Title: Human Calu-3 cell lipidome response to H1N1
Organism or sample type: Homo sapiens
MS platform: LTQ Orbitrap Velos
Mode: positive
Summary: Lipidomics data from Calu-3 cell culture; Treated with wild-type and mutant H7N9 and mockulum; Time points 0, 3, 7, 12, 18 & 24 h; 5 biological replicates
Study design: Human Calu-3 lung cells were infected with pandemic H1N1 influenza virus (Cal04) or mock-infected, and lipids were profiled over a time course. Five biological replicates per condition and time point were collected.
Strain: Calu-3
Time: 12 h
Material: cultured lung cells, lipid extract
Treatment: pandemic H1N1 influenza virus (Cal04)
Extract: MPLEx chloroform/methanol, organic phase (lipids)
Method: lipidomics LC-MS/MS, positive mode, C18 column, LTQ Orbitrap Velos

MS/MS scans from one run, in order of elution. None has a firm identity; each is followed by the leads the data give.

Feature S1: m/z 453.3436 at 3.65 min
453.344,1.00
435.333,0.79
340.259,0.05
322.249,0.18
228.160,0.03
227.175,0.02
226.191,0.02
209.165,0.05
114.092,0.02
[M+H]+ of C24H44N4O4; best candidate, uncertain: O=C1CCCCCNC(=O)CCCCCNC(=O)CCCCCNC(=O)CCCCCN1.
Fragment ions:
m/z 209.165 C12H21N2O+
m/z 228.160 C12H22NO3+
m/z 322.249 C18H32N3O2+
m/z 340.259 C18H34N3O3+
m/z 435.333 C24H43N4O3+
m/z 453.344 C24H45N4O4+ precursor
Chance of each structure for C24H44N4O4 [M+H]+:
51% O=C1CCCCCNC(=O)CCCCCNC(=O)CCCCCNC(=O)CCCCCN1
49% not listed

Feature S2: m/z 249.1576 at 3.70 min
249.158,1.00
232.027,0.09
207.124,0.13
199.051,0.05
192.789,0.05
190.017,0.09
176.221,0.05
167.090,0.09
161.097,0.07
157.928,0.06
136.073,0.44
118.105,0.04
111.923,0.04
The ion is C12H22N2NaO2+. A better scan would help confirm this.
Fragment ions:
m/z 136.073 C6H11NNaO+
m/z 249.158 C12H22N2NaO2+ precursor

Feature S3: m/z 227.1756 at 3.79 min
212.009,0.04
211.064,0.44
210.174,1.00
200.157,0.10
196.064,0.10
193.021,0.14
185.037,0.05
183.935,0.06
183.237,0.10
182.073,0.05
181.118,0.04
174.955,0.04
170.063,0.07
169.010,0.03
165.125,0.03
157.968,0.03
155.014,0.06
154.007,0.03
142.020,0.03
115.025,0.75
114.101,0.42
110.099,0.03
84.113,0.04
Ion formula probably C12H23N2O2+. Some main peaks are unassigned, so the spectrum may be mixed.

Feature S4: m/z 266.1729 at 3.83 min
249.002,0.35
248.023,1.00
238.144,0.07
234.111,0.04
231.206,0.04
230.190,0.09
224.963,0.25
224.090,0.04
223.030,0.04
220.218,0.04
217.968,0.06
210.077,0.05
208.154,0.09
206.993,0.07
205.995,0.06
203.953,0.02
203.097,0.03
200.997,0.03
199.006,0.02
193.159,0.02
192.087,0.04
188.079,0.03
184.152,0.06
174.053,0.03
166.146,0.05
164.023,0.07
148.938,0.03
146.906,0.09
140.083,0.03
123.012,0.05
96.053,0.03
Ion formula probably C13H25NNaO3+. This ion alone may not settle the call. Some main peaks are unassigned, so the spectrum may be mixed.

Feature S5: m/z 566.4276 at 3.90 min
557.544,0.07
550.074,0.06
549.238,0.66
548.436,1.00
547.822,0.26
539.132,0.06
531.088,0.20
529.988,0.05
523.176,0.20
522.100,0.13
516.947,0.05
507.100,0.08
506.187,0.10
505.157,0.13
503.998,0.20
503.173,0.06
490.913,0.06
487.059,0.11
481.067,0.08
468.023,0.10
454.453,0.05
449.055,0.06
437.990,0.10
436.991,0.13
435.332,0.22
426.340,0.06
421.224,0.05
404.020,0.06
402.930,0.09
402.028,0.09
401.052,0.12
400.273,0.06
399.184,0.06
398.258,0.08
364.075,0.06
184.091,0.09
Ion formula probably C30H56N5O5+. A better scan would help confirm this. Some main peaks are unassigned, so the spectrum may be mixed.

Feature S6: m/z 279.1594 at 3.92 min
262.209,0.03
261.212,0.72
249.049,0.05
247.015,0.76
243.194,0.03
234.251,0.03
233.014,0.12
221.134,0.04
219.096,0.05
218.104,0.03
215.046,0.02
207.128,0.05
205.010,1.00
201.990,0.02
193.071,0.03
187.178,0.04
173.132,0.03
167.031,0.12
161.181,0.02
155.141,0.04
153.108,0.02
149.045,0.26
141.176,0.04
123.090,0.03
The ion is C16H23O4+. A better scan would help confirm this. Some main peaks are unassigned, so the spectrum may be mixed.

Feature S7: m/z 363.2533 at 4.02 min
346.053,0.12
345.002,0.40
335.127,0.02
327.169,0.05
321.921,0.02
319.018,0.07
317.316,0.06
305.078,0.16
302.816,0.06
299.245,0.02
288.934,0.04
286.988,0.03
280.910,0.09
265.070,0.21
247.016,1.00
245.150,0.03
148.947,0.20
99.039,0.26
Ion formula probably C22H35O4+. A better scan would help confirm this. Some main peaks are unassigned, so the spectrum may be mixed.

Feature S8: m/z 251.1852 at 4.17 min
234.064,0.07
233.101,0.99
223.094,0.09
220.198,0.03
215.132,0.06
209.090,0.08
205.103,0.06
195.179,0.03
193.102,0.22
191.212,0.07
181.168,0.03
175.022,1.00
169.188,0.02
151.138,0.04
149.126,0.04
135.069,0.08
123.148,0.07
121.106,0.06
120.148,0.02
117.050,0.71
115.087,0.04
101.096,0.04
Ion formula probably C12H27O5+. A better scan would help confirm this. Some main peaks are unassigned, so the spectrum may be mixed.

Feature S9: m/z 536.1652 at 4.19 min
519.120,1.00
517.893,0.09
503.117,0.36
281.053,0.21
Likely siloxane background ion. A better scan would help confirm this.

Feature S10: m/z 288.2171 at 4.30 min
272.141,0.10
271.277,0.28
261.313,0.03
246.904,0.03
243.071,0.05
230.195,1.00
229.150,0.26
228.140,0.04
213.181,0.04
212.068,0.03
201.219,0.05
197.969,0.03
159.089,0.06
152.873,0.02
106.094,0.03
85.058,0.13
Ion formula probably C15H30NO4+. A better scan would help confirm this. Some main peaks are unassigned, so the spectrum may be mixed.

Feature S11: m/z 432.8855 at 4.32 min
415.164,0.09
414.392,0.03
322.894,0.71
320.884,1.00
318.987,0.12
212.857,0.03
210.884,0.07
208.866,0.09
Likely inorganic or metal-containing ion. A better scan would help confirm this.

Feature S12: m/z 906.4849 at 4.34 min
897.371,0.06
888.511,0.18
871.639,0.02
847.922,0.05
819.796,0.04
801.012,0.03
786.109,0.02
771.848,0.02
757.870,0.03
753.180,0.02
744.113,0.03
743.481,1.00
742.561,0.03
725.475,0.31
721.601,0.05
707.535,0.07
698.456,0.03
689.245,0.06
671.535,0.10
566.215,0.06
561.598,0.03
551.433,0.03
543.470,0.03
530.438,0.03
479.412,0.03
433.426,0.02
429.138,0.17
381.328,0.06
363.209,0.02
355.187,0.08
The ion is C47H72NO16+. A better scan would help confirm this.

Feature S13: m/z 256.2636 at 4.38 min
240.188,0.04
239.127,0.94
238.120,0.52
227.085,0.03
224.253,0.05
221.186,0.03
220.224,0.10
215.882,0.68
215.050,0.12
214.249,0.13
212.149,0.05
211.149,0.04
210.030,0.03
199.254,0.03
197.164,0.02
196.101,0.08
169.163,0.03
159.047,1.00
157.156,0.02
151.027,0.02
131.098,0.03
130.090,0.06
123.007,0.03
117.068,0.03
Ion formula probably C16H34NO+. Some main peaks are unassigned, so the spectrum may be mixed.

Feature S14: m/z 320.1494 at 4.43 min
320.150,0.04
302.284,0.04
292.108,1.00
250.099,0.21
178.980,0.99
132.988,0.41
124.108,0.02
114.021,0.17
The ion is C17H22NO5+. A better scan would help confirm this. Some main peaks are unassigned, so the spectrum may be mixed.

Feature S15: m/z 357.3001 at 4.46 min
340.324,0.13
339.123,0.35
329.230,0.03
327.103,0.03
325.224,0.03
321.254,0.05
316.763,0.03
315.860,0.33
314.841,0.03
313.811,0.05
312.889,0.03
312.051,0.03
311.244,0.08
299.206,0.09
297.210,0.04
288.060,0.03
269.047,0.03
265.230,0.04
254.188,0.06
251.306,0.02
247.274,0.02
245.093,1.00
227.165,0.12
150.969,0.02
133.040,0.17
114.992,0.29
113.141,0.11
The ion is C21H41O4+. A better scan would help confirm this. Some main peaks are unassigned, so the spectrum may be mixed.

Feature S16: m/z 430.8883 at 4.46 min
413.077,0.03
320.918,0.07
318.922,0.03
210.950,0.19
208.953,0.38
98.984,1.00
Likely inorganic or metal-containing ion.
